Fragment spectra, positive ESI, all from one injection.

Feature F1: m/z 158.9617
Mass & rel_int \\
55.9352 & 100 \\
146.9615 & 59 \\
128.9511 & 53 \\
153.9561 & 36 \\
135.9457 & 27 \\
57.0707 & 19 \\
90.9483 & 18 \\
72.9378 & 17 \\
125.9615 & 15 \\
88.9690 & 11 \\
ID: Likely inorganic or metal-containing ion. It comes off at 1019 s.

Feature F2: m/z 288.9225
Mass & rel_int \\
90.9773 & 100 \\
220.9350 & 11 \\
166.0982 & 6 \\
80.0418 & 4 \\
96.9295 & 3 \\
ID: Likely inorganic or metal-containing ion. It comes off at 932 s.

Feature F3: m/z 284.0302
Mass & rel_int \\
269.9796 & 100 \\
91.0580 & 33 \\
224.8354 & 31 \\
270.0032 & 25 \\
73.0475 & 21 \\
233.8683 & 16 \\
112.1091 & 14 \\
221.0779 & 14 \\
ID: Likely inorganic or metal-containing ion. A better scan would help confirm this. It comes off at 974 s.

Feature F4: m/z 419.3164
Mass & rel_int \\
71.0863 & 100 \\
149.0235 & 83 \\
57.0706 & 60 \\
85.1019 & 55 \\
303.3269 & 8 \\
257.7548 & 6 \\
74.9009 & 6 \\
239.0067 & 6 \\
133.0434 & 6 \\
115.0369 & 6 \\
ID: Fragments with one fitting formula: 149.0235 C8H5O3+, 85.1019 C6H13+. Commonly read as 149.0235 (phthalate), though other structures fit. It comes off at 928 s.

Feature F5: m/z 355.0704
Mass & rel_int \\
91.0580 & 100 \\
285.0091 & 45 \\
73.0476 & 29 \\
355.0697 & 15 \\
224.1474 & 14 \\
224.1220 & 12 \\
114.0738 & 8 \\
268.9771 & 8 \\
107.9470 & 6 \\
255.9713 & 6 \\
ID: Likely siloxane background ion. It comes off at 1031 s.

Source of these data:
Mass spectrometer: Q Exactive HF
Preparation in this study: Cell pellets from exponentially growing cultures extracted with 20% or 80% MeOH; CutA protein flow-injected with extract; Q Exactive HF.
Treatment: CutA protein flow injection
Run type: medium control
Medium: BG11
Extract: 20% methanol
Data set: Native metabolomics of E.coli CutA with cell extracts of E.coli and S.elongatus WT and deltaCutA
